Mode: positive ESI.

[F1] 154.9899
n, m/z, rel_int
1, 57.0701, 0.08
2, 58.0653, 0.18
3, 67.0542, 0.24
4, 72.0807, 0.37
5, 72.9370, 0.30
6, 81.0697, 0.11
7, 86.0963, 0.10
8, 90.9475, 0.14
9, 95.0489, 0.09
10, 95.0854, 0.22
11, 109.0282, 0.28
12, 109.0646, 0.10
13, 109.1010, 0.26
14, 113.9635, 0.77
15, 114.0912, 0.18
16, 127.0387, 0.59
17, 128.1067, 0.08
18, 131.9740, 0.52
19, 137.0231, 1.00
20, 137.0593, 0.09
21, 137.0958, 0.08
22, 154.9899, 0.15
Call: Probably not a sample metabolite as such: iron adduct ion, FeC4H7N2O+. Observed at 222 s.

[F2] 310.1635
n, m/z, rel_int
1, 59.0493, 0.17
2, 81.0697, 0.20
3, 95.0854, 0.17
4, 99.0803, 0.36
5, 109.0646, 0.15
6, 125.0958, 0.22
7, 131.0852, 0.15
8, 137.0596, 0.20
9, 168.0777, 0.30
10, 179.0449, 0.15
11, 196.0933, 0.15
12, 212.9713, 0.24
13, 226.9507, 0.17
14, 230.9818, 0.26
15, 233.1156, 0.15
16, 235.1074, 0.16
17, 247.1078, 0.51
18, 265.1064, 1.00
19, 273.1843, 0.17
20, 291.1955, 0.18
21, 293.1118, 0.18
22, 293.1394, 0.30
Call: Mass differences fit C2H7N to 265.1064. C16H24NO5+; most likely C16H20O5 as [M+NH4]+. No structure assigned. Observed at 225 s.

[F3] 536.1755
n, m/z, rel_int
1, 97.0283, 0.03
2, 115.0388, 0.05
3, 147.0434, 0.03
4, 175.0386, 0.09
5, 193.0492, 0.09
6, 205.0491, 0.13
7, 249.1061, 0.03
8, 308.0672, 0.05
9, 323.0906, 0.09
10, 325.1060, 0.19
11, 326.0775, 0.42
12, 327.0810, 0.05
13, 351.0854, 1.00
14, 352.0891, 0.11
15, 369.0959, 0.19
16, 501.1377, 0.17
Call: Mass differences fit H2O + NH3 to 501.1377. C25H30NO12+; most likely C25H26O12 as [M+NH4]+. No structure assigned. Observed at 223 s.

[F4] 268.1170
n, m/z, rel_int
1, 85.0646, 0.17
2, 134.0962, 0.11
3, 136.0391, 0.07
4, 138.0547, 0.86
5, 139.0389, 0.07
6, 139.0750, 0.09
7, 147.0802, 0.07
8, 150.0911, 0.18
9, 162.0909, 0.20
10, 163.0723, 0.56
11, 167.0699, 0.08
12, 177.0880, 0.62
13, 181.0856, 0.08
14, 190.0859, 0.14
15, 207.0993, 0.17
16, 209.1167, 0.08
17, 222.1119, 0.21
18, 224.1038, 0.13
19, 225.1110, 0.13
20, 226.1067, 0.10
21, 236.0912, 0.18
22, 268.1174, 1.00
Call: Mass differences fit CH4O to 236.0912, C2H2O to 226.1067, HNCO to 225.1110, CH2O2 to 222.1119. C13H18NO5+; most likely C13H17NO5 as [M+H]+. No structure assigned. A better scan would help confirm this. Observed at 231 s.
Candidates for C13H17NO5 [M+H]+, with the chance of each: CC(=O)OCc1ccc(C=O)n1CCCCC(=O)O (in silico) (0.08); CC(=O)OCC(=O)c1cccn1CC(C)OC(C)=O (0.03); something else (0.89)

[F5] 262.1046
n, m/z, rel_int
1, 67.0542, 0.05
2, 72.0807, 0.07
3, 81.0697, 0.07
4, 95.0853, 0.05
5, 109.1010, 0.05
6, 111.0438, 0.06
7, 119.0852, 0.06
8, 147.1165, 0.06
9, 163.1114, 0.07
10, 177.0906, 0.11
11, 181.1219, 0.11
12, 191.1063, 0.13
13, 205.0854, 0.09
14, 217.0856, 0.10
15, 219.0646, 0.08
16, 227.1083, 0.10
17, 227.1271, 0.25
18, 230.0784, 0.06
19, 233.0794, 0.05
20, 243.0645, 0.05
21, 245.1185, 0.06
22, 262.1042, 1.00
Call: Mass differences fit CH4O to 230.0784. C12H17NNaO4+; most likely C12H17NO4 as [M+Na]+. No structure assigned. A better scan would help confirm this. Observed at 224 s.
Candidates for C12H17NO4 [M+Na]+, with the chance of each: Dihydroisoflavipucine, Cc1cc2c(c(=O)[nH]1)OC(C(O)CC(C)C)O2 (0.14); something else (0.86)

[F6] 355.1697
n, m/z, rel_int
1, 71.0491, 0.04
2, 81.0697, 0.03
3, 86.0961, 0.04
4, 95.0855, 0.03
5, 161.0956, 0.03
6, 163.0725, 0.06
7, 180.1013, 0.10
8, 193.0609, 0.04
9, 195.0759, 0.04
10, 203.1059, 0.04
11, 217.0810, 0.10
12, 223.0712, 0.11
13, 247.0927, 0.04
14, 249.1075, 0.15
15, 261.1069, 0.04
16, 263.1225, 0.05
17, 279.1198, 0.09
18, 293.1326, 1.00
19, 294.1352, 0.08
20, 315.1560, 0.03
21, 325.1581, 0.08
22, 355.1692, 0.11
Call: Tentative composition C12H24N6NaO5+. Another ion of the same compound would help confirm this. Observed at 223 s.

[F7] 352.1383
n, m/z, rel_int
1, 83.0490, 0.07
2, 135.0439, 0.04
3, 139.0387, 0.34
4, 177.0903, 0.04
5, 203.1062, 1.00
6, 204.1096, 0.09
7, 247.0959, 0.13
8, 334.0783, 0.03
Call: Tentative composition C17H22NO7+. Observed at 224 s.

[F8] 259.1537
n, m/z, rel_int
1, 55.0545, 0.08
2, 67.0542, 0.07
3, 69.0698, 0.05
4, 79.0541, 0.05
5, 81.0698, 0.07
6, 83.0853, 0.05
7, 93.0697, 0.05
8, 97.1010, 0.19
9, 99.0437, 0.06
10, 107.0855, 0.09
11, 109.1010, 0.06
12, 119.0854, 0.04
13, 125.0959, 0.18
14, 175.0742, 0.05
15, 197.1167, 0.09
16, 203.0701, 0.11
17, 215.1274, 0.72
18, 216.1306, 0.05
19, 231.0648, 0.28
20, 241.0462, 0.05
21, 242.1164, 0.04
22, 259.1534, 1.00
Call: Mass differences fit C6H10O5 to 97.1010. Tentatively 1,4,7-trioxacyclohexadecane-8,16-dione, O=C1CCCCCCCC(=O)OCCOCCO1 (C13H22O5, [M+H]+). Observed at 228 s.
Candidates, with the chance of each: 1,4,7-trioxacyclohexadecane-8,16-dione, O=C1CCCCCCCC(=O)OCCOCCO1 as [M+H]+ (0.50); 9-[2-(2-hydroxyethoxy)ethoxy]-9-oxononanoic acid, O=C(O)CCCCCCCC(=O)OCCOCCO as [M+H-H2O]+ (0.05); bis(2-hydroxyethyl) nonanedioate, O=C(CCCCCCCC(=O)OCCO)OCCO as [M+H-H2O]+ (0.04); something else (0.41)

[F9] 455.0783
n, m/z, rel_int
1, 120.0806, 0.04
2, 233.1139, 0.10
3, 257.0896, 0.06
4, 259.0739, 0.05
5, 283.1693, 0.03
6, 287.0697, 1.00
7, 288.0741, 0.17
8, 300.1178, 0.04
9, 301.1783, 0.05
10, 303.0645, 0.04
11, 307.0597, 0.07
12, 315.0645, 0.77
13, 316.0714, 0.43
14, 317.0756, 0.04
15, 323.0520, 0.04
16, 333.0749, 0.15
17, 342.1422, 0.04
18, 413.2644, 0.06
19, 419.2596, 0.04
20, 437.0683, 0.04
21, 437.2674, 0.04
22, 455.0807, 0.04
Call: Candidate ion formulas, none certain: C15H23N2O10S2+ 0.12. Observed at 222 s.

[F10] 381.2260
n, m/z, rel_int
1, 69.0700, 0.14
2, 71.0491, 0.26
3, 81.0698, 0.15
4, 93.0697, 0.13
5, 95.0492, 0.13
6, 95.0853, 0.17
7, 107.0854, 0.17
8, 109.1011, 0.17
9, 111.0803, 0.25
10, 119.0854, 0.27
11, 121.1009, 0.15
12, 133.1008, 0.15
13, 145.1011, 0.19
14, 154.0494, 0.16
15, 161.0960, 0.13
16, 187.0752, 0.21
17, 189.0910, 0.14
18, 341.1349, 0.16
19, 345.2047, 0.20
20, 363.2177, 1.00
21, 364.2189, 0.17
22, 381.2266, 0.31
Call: Mass differences fit 2 H2O to 345.2047. C21H33O6+; most likely C21H32O6 as [M+H]+. No structure assigned. Observed at 233 s.

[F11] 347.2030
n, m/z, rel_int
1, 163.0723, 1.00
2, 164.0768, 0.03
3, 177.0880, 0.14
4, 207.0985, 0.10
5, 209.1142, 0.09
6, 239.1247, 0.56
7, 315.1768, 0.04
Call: Tentatively COCNc1nc(N(COC)COC)nc(N(COC)COC)n1 (C13H26N6O5, [M+H]+). Class: Triazines. Observed at 226 s.
Candidates for C13H26N6O5 [M+H]+, with the chance of each: COCNc1nc(N(COC)COC)nc(N(COC)COC)n1 (0.69); something else (0.31)

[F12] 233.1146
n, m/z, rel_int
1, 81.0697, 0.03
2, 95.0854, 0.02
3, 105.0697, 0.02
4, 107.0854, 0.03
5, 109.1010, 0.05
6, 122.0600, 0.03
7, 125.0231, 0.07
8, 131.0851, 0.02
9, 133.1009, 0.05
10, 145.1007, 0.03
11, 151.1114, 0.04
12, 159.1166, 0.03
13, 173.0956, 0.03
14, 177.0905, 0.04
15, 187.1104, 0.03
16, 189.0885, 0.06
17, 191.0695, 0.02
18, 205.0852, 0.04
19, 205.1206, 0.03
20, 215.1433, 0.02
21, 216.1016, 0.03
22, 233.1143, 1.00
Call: Mass differences fit CO to 205.1206, CH2O2 to 187.1104. Tentative composition C12H18NaO3+. A better scan would help confirm this. Observed at 227 s.

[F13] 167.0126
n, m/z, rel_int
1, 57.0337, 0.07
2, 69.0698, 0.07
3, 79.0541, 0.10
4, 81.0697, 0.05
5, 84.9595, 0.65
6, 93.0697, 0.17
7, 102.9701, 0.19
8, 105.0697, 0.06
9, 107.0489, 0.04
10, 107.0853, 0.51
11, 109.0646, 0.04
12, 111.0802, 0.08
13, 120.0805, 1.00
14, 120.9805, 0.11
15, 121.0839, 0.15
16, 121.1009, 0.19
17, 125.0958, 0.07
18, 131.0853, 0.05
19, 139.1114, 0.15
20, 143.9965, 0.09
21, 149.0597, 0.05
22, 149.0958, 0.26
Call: Likely inorganic or metal-containing ion. A better scan would help confirm this. Observed at 228 s.

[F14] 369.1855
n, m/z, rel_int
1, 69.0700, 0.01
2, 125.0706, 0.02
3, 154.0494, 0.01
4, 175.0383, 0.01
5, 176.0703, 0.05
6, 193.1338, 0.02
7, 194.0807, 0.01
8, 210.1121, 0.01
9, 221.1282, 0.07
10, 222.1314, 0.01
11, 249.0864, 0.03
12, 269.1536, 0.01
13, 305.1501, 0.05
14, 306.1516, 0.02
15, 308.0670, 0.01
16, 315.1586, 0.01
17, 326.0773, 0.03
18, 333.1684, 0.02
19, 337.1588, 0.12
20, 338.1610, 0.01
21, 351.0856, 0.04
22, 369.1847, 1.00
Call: Mass differences fit CH4O to 337.1588. Tentatively COCNc1nc(N(COC)COC)nc(N(COC)COC)n1 (C13H26N6O5, [M+Na]+). Another ion of the same compound would help confirm this. Observed at 225 s.

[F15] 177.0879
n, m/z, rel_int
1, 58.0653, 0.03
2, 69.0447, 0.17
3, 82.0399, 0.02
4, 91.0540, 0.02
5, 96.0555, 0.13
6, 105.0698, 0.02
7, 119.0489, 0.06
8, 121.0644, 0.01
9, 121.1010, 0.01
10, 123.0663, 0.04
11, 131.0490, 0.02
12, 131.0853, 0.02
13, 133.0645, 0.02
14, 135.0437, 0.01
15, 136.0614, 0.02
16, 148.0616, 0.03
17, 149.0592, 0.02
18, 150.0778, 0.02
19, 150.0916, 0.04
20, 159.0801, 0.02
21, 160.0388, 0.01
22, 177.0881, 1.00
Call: Mass differences fit HCN to 150.0778. Tentative composition C7H9N6+. Observed at 230 s.

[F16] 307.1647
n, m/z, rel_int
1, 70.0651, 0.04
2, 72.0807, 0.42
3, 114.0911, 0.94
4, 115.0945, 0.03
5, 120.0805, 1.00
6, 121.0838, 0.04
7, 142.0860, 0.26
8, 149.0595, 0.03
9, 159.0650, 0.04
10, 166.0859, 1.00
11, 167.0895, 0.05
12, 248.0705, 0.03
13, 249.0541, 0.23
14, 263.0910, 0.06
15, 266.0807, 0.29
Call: Tentatively Acetyl-valyl-phenylalanine, CC(=O)NC(C(=O)NC(Cc1ccccc1)C(=O)O)C(C)C or a related isomer (C16H22N2O4, [M+H]+). Class: Carboxylic acids and derivatives. Observed at 230 s.
Candidates for C16H22N2O4 [M+H]+, with the chance of each: Acetyl-valyl-phenylalanine, CC(=O)NC(C(=O)NC(Cc1ccccc1)C(=O)O)C(C)C (0.55); something else (0.45)

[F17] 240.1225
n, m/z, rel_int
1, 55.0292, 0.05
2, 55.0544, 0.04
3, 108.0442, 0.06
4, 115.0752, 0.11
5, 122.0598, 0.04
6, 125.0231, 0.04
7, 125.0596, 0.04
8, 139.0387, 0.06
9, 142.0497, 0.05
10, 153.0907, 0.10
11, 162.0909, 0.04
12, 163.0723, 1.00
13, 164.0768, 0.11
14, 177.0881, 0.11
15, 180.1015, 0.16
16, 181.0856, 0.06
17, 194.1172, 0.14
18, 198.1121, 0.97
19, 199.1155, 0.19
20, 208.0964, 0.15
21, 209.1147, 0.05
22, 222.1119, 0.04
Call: Mass differences fit CH4O to 208.0964, C2H2O to 198.1121, CH2O2 to 194.1172, C2H4O2 to 180.1015. C12H18NO4+; most likely C12H17NO4 as [M+H]+. No structure assigned. Observed at 225 s.

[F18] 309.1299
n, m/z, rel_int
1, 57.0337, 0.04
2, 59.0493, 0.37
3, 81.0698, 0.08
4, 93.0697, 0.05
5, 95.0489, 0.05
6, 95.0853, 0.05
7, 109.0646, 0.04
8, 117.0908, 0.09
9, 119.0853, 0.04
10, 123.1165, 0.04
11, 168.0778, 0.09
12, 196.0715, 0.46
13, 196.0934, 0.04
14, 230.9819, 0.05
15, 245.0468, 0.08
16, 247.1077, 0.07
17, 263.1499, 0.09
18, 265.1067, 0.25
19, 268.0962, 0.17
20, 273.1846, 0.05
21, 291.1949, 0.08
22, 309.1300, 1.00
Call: Tentative composition C14H22NaO6+. This spectrum alone may not be enough to confirm it. Observed at 222 s.

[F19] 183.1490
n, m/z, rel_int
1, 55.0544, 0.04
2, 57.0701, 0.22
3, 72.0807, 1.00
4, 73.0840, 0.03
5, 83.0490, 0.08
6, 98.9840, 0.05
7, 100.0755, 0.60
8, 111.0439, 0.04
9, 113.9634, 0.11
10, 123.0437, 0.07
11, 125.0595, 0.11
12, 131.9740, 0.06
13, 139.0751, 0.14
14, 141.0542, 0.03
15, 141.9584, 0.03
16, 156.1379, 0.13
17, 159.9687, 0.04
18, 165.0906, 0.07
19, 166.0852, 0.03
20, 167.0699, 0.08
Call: Mass differences fit HCN to 156.1379. Tentative composition C10H19N2O+. Another ion of the same compound would help confirm this. Observed at 224 s.

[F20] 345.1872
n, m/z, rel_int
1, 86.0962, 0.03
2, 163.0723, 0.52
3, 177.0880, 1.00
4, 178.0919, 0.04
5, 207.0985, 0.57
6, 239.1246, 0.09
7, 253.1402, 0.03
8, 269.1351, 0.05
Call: Tentative composition C15H30NaO7+. Another ion of the same compound would help confirm this. Observed at 230 s.

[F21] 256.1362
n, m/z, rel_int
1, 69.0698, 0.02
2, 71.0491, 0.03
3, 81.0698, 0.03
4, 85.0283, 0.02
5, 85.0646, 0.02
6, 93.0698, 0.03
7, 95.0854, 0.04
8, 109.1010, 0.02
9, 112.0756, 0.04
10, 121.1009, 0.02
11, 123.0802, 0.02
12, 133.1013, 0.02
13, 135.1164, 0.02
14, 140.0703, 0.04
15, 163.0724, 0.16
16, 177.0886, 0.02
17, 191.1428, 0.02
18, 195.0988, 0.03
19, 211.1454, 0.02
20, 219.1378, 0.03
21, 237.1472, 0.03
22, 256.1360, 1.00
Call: Small ions: 140.0703 C7H10NO2+, 112.0756 C6H10NO+, 95.0854 C7H11+, 93.0698 C7H9+, 81.0698 C6H9+. Observed at 229 s.

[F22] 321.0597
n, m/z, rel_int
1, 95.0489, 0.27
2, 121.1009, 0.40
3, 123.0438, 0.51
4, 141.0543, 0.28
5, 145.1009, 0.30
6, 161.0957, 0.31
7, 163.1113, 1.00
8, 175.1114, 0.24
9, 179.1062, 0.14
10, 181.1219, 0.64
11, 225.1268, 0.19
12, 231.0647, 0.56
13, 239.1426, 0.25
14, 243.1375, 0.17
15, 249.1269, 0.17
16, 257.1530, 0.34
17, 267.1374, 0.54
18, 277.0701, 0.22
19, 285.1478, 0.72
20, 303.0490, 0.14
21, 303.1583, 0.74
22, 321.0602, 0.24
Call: Mass differences fit H2O to 303.0490, CO2 to 277.0701. Ion formula C15H13O8+; adduct and structure open. A better scan would help confirm this. Much of the strong signal is not assigned to this ion. Observed at 230 s.

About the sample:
Sample origin: Alternaria
Instrument: Q Exactive
Preparation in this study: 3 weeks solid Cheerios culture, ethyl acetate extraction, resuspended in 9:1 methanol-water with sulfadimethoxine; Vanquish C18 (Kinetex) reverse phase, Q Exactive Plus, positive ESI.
Material: fungal culture extract
Time: 3 weeks
Method: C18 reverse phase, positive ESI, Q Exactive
Extract: ethyl acetate
Title: Chemical and Genetic Fungal Diversity
Tags: LCMS, ALTERNARIA
